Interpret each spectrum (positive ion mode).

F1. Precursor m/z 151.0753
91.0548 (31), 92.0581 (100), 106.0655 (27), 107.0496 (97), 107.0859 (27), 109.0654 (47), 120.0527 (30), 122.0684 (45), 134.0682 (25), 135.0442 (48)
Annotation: Ion C9H11O2+, likely [M+H]+ of C9H10O2; structure open. Some main peaks are unassigned, so the spectrum may be mixed. RT 8.7 min.

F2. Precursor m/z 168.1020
70.0659 (88, C4H8N+ (loss of C5H6O2)), 81.0705 (35, C6H9+ (loss of C3H5NO2)), 98.0606 (46, C5H8NO+ (loss of C4H6O)), 109.0653 (42, C7H9O+ (loss of C2H5NO)), 123.0808 (37, C8H11O+ (loss of CH3NO)), 124.0840 (33), 138.0677 (63, C8H10O2+•), 141.0545 (38), 151.1119 (60), 154.0626 (100)
Annotation: Ion C9H14NO2+, likely [M+H]+ of C9H13NO2; structure open. (p = 0.81). RT 8.7 min.
Chance of each structure for C9H13NO2 [M+H]+: 24% Azaspirodecanedione, O=C1CC2(CCCC2)CC(=O)N1; 5% 1,2,4,4a,5,7,8,8a-octahydroisoquinoline-3,6-dione, O=C1CCC2CNC(=O)CC2C1; 4% 1,3,4,4a,5,7,8,8a-octahydroquinoline-2,6-dione, O=C1CCC2NC(=O)CCC2C1; 67% other

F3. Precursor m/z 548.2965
96.0813 (18, C6H10N+), 120.0810 (100, C8H10N+), 122.0603 (95, C7H8NO+), 140.0706 (59, C7H10NO2+), 158.0812 (27, C7H12NO3+), 218.1022 (63, C9H16NO5+), 228.0866 (52, C10H14NO5+), 417.2014 (27), 435.2119 (31), 548.2957 (25, C28H42N3O8+ (precursor))
Annotation: [M+H]+ of C28H41N3O8; a weak lead is Detoxin D1, CCC(C)C(=O)NC(Cc1ccccc1)C(=O)OC(CC(=O)O)C1C(OC(C)=O)CCN1C(=O)C(N)C(C)C or something close to it. Likely class: Peptidomimetics. (p = 0.52). RT 8.7 min.
Chance of each structure for C28H41N3O8 [M+H]+: 14% Detoxin D1, CCC(C)C(=O)NC(Cc1ccccc1)C(=O)OC(CC(=O)O)C1C(OC(C)=O)CCN1C(=O)C(N)C(C)C; 86% other

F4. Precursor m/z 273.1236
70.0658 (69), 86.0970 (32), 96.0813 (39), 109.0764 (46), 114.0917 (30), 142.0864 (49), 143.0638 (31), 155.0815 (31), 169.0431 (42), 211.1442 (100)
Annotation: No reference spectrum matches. Formula: undetermined. By mass alone: 155.0815 C7H11N2O2+, 114.0917 C6H12NO+, 109.0764 C6H9N2+, 96.0813 C6H10N+, 86.0970 C5H12N+. Often a marker: 86.0970 (leucine or isoleucine immonium); isomers are possible. RT 8.7 min.

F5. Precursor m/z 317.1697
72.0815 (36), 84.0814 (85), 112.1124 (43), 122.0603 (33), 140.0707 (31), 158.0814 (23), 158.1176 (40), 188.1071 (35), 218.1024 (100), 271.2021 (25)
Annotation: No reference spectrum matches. Tentative formulas, best first: C14H25N2O6+ (score 0.70, explains 78%). If right, neutral C14H24N2O6, [M+H]+. Under C14H25N2O6+: fragments: 218.1024 C9H16NO5+, 188.1071 C12H14NO+, 158.1176 C8H16NO2+, 158.0814 C7H12NO3+, 140.0707 C7H10NO2+, 122.0603 C7H8NO+, 112.1124 C7H14N+, 84.0814 C5H10N+, 72.0815 C4H10N+. RT 8.7 min.

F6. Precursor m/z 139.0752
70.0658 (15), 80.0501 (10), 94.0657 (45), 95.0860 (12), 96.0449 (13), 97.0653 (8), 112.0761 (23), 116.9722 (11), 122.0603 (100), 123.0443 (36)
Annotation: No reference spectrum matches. Formula: undetermined. Losses from the precursor: CO2 to 95.0860. By mass alone: 123.0443 C7H7O2+, 97.0653 C6H9O+, 96.0449 C5H6NO+, 95.0860 C7H11+, 94.0657 C6H8N+. RT 8.7 min.

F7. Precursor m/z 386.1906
70.0659 (43, C4H8N+), 72.0815 (18, C4H10N+), 84.0450 (23, C4H6NO+), 84.0814 (15, C5H10N+), 86.0971 (60, C5H12N+), 102.0555 (41, C4H8NO2+), 116.0710 (100, C5H10NO2+), 127.0868 (9, C6H11N2O+), 197.0921 (13, C9H13N2O3+), 198.0957 (11)
Annotation: Ion C17H28N3O7+, likely [M+H]+ of C17H27N3O7; structure open. Likely class: Carboxylic acids and derivatives. (p = 0.79). RT 8.7 min.

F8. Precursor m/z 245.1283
70.0658 (100, C4H8N+), 71.0691 (38), 72.0815 (5, C4H10N+), 98.0605 (10, C5H8NO+), 120.0810 (51, C8H10N+), 121.0844 (62), 154.0739 (24, C7H10N2O2+•), 155.0774 (24), 173.1156 (17), 218.1369 (22)
Annotation: Likely cyclo(L-Phe-D-Pro), O=C1NC(Cc2ccccc2)C(=O)N2CCCC12 or a close isomer (C14H16N2O2, [M+H]+). Likely class: Carboxylic acids and derivatives. (p = 0.87). RT 8.7 min.
Chance of each structure for C14H16N2O2 [M+H]+: 87% cyclo(L-Phe-D-Pro), O=C1NC(Cc2ccccc2)C(=O)N2CCCC12; 13% other

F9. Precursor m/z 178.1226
79.0548 (15, C6H7+ (loss of C5H9NO)), 81.0705 (100, C6H9+ (loss of C5H7NO)), 93.0704 (26, C7H9+ (loss of C4H7NO)), 95.0860 (96, C7H11+ (loss of C4H5NO)), 107.0859 (38, C8H11+ (loss of C3H5NO)), 121.0651 (35, C8H9O+ (loss of C3H7N)), 124.0759 (13, C7H10NO+ (loss of C4H6)), 135.0806 (47, C9H11O+ (loss of C2H5N)), 135.1169 (58, C10H15+ (loss of HNCO)), 137.1326 (74)
Annotation: Ion formula probably C11H16NO+. (p = 0.65). RT 8.7 min.

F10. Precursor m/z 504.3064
120.0810 (37, C8H10N+), 124.0759 (100, C7H10NO+), 125.0793 (34), 142.0863 (42, C7H12NO2+), 160.0969 (70, C7H14NO3+), 161.1003 (24), 170.0812 (86, C8H12NO3+), 171.0847 (33), 374.2155 (27), 392.2259 (38)
Annotation: Ion C27H42N3O6+, likely [M+H]+ of C27H41N3O6; structure open. (p = 0.82). RT 8.7 min.

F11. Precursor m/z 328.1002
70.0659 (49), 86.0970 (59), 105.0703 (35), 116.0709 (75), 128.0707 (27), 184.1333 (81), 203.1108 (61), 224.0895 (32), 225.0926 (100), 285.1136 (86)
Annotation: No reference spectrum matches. Formula: undetermined. By mass alone: 128.0707 C6H10NO2+, 116.0709 C5H10NO2+, 105.0703 C8H9+, 86.0970 C5H12N+. Often a marker: 86.0970 (leucine or isoleucine immonium); isomers are possible. RT 8.7 min.

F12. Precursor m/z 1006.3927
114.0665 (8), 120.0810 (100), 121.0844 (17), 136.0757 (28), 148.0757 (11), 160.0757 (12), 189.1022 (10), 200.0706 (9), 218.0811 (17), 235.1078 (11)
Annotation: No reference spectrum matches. Formula: undetermined. By mass alone: 160.0757 C10H10NO+, 148.0757 C9H10NO+, 136.0757 C8H10NO+, 120.0810 C8H10N+, 114.0665 C4H8N3O+. Often a marker: 136.0757 (tyrosine immonium), 120.0810 (phenylalanine immonium); isomers are possible. RT 8.8 min.

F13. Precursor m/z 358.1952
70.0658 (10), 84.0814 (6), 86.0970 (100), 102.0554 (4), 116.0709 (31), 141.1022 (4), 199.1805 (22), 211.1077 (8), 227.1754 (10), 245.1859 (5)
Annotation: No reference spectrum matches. Formula: undetermined. By mass alone: 116.0709 C5H10NO2+, 86.0970 C5H12N+, 84.0814 C5H10N+. RT 8.8 min.

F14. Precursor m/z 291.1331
86.0607 (100, C4H8NO+), 86.0970 (10, C5H12N+), 107.0496 (13, C7H7O+), 108.0528 (9), 120.0812 (7, C8H10N+), 132.0809 (14, C9H10N+), 144.0808 (11, C10H10N+), 178.0864 (8, C10H12NO2+), 245.0908 (6), 291.1344 (36, C15H19N2O4+ (precursor))
Annotation: Ion formula C15H19N2O4+; adduct and structure open. This scan alone may not settle the call. (p = 0.94). RT 8.8 min.

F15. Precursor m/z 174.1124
86.0970 (100, C5H12N+ (loss of C3H4O3)), 128.1072 (14, C7H14NO+ (loss of CH2O2)), 132.1021 (20, C6H14NO2+ (loss of C2H2O))
Annotation: [M+H]+ of C8H15NO3; a weak lead is N-acetyl-l-leucine, CC(=O)NC(CC(C)C)C(=O)O or something close to it. Likely class: Carboxylic acids and derivatives. (p = 0.57). RT 8.8 min.
Chance of each structure for C8H15NO3 [M+H]+: 57% N-acetyl-l-leucine, CC(=O)NC(CC(C)C)C(=O)O; 6% N-Acetyl-allo-isoleucine, CCC(C)C(NC(C)=O)C(=O)O; 37% other

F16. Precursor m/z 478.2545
96.0812 (15, C6H10N+), 122.0602 (100, C7H8NO+), 140.0706 (34, C7H10NO2+), 158.0812 (11, C7H12NO3+), 168.0655 (17, C8H10NO3+), 218.1023 (27, C9H16NO5+), 228.0865 (98, C10H14NO5+), 313.1756 (58, C15H25N2O5+), 347.1600 (12, C18H23N2O5+), 478.2549 (11, C24H36N3O7+ (precursor))
Annotation: Ion C24H36N3O7+, likely [M+H]+ of C24H35N3O7; structure open. (p = 0.80). RT 8.8 min.

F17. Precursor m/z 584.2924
70.0659 (15, C4H8N+), 86.0970 (14, C5H12N+), 116.0709 (13, C5H10NO2+), 120.0811 (22, C8H10N+), 122.0603 (37, C7H8NO+), 140.0706 (15, C7H10NO2+), 228.0866 (14, C10H14NO5+), 291.1679 (100, C14H24N2NaO3+), 335.1577 (33, C15H24N2NaO5+), 584.2941 (30, C29H43N3NaO8+ (precursor))
Annotation: Ion C29H43N3NaO8+, likely [M+Na]+ of C29H43N3O8; structure open. This ion alone may not settle the call. (p = 0.72). RT 8.8 min.

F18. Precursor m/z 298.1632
84.0450 (30, C4H6NO+), 86.0606 (38, C4H8NO+), 86.0970 (53, C5H12N+), 102.0554 (27, C4H8NO2+), 105.0703 (32, C8H9+), 133.1013 (100, C10H13+), 161.0961 (42, C11H13O+), 199.0716 (26), 209.1077 (40), 281.0916 (32)
Annotation: Ion formula probably C13H25NNaO5+. This ion alone may not settle the call. (p = 0.65). RT 8.8 min.

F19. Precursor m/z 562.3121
120.0810 (100, C8H10N+), 122.0602 (99, C7H8NO+), 140.0706 (58, C7H10NO2+), 158.0812 (27, C7H12NO3+), 218.1023 (65, C9H16NO5+), 228.0866 (51, C10H14NO5+), 313.1756 (27, C15H25N2O5+), 431.2178 (39, C23H31N2O6+), 449.2281 (47, C23H33N2O7+), 562.3124 (27, C29H44N3O8+ (precursor))
Annotation: [M+H]+ of C29H43N3O8; a weak lead is CCC(C)C(=O)NC(Cc1ccccc1)C(=O)OC(CC(=O)O)C1C(OC(C)=O)CCN1C(=O)C(N)C(C)CC or something close to it. Likely class: Peptidomimetics. (p = 0.52). RT 8.8 min.
Chance of each structure for C29H43N3O8 [M+H]+: 26% CCC(C)C(=O)NC(Cc1ccccc1)C(=O)OC(CC(=O)O)C1C(OC(C)=O)CCN1C(=O)C(N)C(C)CC; 74% other

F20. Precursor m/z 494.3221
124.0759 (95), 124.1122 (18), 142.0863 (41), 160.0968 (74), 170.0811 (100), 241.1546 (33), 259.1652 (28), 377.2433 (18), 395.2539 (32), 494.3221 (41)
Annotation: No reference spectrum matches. Tentative formulas, best first: C26H44N3O6+ (score 0.54, explains 95%). Under C26H44N3O6+: main product ions: 395.2539 C21H35N2O5+, 377.2433 C21H33N2O4+, 259.1652 C12H23N2O4+, 241.1546 C12H21N2O3+, 170.0811 C8H12NO3+, 160.0968 C7H14NO3+, 142.0863 C7H12NO2+, 124.1122 C8H14N+, 124.0759 C7H10NO+. RT 8.8 min.

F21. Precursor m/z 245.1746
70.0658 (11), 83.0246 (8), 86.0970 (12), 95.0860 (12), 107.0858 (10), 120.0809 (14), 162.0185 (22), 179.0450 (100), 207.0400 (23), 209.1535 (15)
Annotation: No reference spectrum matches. Formula: undetermined. Losses from the precursor: 2 H2O to 209.1535. By mass alone: 120.0809 C8H10N+, 95.0860 C7H11+, 86.0970 C5H12N+. RT 8.9 min.

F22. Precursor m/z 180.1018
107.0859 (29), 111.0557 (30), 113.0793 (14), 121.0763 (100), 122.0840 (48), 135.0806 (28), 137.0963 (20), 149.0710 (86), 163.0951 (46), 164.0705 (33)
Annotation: Ion formula probably C10H14NO2+. Some main peaks are unassigned, so the spectrum may be mixed. RT 8.9 min.

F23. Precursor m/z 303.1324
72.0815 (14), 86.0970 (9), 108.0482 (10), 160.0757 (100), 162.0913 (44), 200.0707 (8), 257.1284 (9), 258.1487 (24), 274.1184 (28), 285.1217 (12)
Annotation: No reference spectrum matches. Formula: undetermined. Losses from the precursor: H2O to 285.1217. By mass alone: 162.0913 C10H12NO+, 160.0757 C10H10NO+, 86.0970 C5H12N+. RT 8.9 min.

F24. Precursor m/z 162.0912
79.0549 (41, C6H7+ (loss of C4H5NO)), 91.0548 (94, C7H7+ (loss of C3H5NO)), 93.0704 (92, C7H9+ (loss of C3H3NO)), 103.0548 (38, C8H7+ (loss of C2H5NO)), 118.0654 (71, C8H8N+ (loss of C2H4O)), 119.0856 (68, C9H11+ (loss of HNCO)), 120.0810 (100, C8H10N+ (loss of C2H2O)), 121.1014 (69), 122.0967 (55), 136.0757 (56, C8H10NO+ (loss of C2H2))
Annotation: Ion C10H12NO+, likely [M+H]+ of C10H11NO; structure open. (p = 0.82). RT 8.9 min.
Chance of each structure for C10H11NO [M+H]+: 14% 2,5,6-trimethyl-1,3-benzoxazole, Cc1nc2cc(C)c(C)cc2o1; 86% other

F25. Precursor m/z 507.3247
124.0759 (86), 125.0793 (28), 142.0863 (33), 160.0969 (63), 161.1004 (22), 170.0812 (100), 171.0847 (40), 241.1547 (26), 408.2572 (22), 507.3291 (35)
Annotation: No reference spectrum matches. Tentative formulas, best first: C28H47N2O4S+ (score 0.37, explains 74%). By mass alone: 170.0812 C8H12NO3+, 160.0969 C7H14NO3+, 142.0863 C7H12NO2+, 124.0759 C7H10NO+. RT 8.9 min.

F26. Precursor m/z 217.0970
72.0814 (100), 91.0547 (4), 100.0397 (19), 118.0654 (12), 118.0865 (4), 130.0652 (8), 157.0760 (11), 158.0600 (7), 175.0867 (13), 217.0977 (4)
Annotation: Ion C12H13N2O2+, likely [M+H]+ of C12H12N2O2; structure open. RT 8.9 min.

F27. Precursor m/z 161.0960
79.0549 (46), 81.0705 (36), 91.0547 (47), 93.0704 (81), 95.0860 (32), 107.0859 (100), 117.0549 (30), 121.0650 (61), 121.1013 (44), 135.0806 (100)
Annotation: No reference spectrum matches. Tentative formulas, best first: C11H13O+ (score 0.82, explains 75%). Under C11H13O+: assigned ions: 135.0806 C9H11O+, 121.0650 C8H9O+, 107.0859 C8H11+, 95.0860 C7H11+, 93.0704 C7H9+, 91.0547 C7H7+, 81.0705 C6H9+, 79.0549 C6H7+. RT 9.0 min.

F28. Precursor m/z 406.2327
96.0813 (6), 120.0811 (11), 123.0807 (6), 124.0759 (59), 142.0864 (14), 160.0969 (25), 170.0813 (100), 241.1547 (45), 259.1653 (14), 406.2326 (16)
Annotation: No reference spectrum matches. Formula: undetermined. By mass alone: 170.0813 C8H12NO3+, 160.0969 C7H14NO3+, 142.0864 C7H12NO2+, 124.0759 C7H10NO+, 123.0807 C8H11O+, 120.0811 C8H10N+, 96.0813 C6H10N+. RT 9.0 min.

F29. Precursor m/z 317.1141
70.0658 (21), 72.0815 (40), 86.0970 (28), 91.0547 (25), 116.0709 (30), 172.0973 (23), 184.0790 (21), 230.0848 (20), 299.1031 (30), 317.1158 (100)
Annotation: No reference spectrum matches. Formula: undetermined. Losses from the precursor: H2O to 299.1031. By mass alone: 116.0709 C5H10NO2+, 91.0547 C7H7+, 86.0970 C5H12N+. Often a marker: 91.0547 (benzyl or tropylium), 86.0970 (leucine or isoleucine immonium); isomers are possible. RT 9.0 min.

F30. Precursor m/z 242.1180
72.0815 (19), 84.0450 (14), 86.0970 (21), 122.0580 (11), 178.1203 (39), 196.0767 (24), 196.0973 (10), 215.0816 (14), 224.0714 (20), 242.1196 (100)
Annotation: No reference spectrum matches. Formula: undetermined. Losses from the precursor: C2H6O to 196.0767. By mass alone: 86.0970 C5H12N+. Often a marker: 86.0970 (leucine or isoleucine immonium); isomers are possible. RT 9.0 min.

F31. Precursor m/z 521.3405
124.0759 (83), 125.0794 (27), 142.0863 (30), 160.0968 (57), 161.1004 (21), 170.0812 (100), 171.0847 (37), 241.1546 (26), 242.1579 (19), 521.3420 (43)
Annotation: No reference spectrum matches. Tentative formulas, best first: C29H49N2O4S+ (score 0.43, explains 77%). By mass alone: 170.0812 C8H12NO3+, 160.0968 C7H14NO3+, 142.0863 C7H12NO2+, 124.0759 C7H10NO+. RT 9.1 min.

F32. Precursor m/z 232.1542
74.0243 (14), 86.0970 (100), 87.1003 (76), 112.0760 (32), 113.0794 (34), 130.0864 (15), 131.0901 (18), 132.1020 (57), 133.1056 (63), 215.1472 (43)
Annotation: Ion formula C11H22NO4+; adduct and structure open. RT 9.1 min.

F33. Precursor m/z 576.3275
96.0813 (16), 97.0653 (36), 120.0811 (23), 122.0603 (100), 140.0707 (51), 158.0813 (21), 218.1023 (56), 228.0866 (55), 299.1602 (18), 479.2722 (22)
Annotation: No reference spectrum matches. Tentative formulas, best first: C30H46N3O8+ (score 0.38, explains 91%). By mass alone: 158.0813 C7H12NO3+, 140.0707 C7H10NO2+, 122.0603 C7H8NO+, 120.0811 C8H10N+, 97.0653 C6H9O+, 96.0813 C6H10N+. Often a marker: 120.0811 (phenylalanine immonium); isomers are possible. RT 9.1 min.

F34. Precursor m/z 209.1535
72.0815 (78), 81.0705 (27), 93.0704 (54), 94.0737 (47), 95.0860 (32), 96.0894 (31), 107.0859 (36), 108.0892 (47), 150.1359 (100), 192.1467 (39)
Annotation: Ion C13H21O2+, likely [M+H]+ of C13H20O2; structure open. Some main peaks are unassigned, so the spectrum may be mixed. RT 9.1 min.

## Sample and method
Species: Streptomyces cattleya
Acquired on: Q Exactive
Sample metadata: medium: R5A; extract: methanol; genotype: wild type
Title: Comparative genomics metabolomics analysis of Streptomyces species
